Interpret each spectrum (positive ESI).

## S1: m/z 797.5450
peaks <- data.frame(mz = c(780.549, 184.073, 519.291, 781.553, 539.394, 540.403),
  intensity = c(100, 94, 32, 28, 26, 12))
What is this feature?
Tentative composition C41H79N2NaO9P+. This ion alone may not settle the call. Observed at 8.3 min.

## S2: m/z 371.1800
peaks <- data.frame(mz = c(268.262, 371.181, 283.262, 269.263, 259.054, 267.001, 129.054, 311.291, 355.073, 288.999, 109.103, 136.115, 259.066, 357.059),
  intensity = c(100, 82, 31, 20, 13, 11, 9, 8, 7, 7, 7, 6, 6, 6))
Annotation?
Reads as siloxane background ion. A better scan would help confirm this. Observed at 8.6 min.

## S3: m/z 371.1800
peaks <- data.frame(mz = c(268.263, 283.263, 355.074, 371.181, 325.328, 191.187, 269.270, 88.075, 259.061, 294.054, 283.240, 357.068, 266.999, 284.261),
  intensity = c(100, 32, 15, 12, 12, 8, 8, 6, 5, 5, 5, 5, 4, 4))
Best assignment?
Reads as siloxane background ion. A better scan would help confirm this. Observed at 8.6 min.

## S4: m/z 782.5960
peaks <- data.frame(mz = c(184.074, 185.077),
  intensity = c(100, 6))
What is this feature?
Tentative composition C45H85NO7P+. Observed at 8.6 min.

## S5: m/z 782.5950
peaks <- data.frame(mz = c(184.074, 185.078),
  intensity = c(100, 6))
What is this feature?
Tentative composition C45H83NO7P+. Observed at 8.7 min.

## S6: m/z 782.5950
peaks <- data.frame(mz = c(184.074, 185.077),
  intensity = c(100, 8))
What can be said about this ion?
Tentative composition C45H83NO7P+. Observed at 8.7 min.

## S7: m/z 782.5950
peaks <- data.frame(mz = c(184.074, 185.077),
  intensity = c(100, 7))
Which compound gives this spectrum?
Tentative composition C43H86NNaO7P+. This ion alone may not settle the call. Observed at 8.8 min.

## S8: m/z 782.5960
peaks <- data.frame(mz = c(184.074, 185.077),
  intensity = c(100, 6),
  assignment = c("C5H15NO4P+", NA))
Best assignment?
Tentative composition C45H85NO7P+. Observed at 8.9 min.

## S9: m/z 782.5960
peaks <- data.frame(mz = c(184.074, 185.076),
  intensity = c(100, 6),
  assignment = c("C5H15NO4P+", NA))
Which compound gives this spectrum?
Tentative composition C45H85NO7P+. Observed at 9.1 min.

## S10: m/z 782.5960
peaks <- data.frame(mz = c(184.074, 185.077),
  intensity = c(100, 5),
  assignment = c("C5H15NO4P+", NA))
What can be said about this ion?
Tentative composition C45H85NO7P+. Observed at 9.1 min.

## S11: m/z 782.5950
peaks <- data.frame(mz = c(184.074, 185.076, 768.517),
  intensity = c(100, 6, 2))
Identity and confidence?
Tentative composition C45H83NO7P+. Observed at 9.2 min.

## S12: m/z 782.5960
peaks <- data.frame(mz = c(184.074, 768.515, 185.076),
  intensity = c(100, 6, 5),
  assignment = c("C5H15NO4P+", NA, NA))
What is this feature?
Tentative composition C45H85NO7P+. Observed at 9.2 min.

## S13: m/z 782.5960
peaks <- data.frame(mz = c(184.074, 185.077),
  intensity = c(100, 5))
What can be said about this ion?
Tentative composition C45H83NO7P+. Observed at 9.3 min.

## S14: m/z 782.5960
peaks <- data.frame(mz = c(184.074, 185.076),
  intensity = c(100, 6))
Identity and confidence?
Tentative composition C45H85NO7P+. Observed at 9.3 min.

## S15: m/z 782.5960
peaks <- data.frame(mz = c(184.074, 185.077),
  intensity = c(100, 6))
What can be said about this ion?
Tentative composition C43H86NNaO7P+. Likely class: Glycerophospholipids. This ion alone may not settle the call. Observed at 9.3 min.

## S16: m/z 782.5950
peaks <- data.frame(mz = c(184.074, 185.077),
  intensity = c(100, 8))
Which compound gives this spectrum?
Tentative composition C43H86NNaO7P+. This ion alone may not settle the call. Observed at 9.3 min.

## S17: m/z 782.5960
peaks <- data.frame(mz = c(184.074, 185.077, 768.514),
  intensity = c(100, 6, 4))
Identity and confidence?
Tentative composition C43H86NNaO7P+. This ion alone may not settle the call. Observed at 9.4 min.

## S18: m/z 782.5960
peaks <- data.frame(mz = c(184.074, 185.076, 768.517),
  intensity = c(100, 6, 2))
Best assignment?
Tentative composition C45H83NO7P+. Observed at 9.4 min.

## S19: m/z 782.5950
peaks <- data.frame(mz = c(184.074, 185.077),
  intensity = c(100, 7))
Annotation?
Tentative composition C45H83NO7P+. What was isolated is the M+2 isotope of that ion. Observed at 9.5 min.

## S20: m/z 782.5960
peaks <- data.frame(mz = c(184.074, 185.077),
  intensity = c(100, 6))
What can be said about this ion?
Tentative composition C45H83NO7P+. Observed at 9.5 min.

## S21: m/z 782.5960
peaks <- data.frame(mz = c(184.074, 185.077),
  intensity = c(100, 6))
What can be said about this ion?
Tentative composition C45H85NO7P+. Observed at 9.5 min.

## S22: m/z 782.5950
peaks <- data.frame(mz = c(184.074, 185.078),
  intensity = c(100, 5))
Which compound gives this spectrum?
Tentative composition C45H83NO7P+. Observed at 9.6 min.

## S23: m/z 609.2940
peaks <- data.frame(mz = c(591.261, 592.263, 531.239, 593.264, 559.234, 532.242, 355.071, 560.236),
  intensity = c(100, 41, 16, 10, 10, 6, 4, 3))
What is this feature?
Reads as siloxane background ion. A better scan would help confirm this. Observed at 9.7 min.

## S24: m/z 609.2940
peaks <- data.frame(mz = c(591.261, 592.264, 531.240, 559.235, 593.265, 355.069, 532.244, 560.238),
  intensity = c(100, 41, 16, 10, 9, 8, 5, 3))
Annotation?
Reads as siloxane background ion. A better scan would help confirm this. Observed at 9.7 min.

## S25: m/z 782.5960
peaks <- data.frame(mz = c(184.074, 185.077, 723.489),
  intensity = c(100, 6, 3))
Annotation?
Tentative composition C45H85NO7P+. Observed at 9.7 min.

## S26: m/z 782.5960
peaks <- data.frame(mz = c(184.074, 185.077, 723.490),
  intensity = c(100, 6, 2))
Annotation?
Tentative composition C45H85NO7P+. Observed at 9.8 min.

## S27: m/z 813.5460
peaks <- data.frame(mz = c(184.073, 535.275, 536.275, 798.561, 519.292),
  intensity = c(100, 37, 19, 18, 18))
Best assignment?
Reads as siloxane background ion. A better scan would help confirm this. Observed at 10.1 min.

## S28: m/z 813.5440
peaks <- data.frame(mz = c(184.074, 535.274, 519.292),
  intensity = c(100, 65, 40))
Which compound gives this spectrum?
Reads as siloxane background ion. A better scan would help confirm this. Observed at 10.1 min.

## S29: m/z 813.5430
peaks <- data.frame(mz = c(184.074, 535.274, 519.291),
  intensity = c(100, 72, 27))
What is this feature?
Reads as siloxane background ion. A better scan would help confirm this. Observed at 10.2 min.

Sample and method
Sample origin: Camellia sinensis
Material: green tea
Title: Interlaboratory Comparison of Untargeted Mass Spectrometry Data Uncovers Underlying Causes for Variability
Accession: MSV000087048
